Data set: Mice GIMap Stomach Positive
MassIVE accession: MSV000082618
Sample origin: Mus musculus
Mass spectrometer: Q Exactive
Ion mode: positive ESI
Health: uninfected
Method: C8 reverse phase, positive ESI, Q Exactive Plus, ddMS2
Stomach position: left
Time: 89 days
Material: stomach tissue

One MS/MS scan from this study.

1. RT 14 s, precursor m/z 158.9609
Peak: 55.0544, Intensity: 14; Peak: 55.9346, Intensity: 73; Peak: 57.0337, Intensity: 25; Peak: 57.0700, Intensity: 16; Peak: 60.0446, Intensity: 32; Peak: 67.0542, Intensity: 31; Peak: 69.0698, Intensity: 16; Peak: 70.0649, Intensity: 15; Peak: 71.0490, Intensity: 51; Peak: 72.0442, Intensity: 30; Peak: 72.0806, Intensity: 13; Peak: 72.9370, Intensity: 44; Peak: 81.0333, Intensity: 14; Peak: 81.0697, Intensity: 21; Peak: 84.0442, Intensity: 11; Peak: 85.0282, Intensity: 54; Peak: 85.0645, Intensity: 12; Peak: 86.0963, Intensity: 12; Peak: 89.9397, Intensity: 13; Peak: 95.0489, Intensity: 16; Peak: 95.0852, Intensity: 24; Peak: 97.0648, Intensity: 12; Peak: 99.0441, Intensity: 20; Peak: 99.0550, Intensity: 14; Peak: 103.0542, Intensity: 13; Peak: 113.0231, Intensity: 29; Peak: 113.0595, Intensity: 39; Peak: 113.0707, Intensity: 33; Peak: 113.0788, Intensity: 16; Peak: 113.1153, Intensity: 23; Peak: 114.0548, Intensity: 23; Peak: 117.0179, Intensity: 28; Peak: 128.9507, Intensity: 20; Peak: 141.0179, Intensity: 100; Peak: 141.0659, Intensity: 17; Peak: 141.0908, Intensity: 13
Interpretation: Reads as iron adduct ion (FeC3H5NO3+). This scan alone may not settle the call. (p = 0.95)
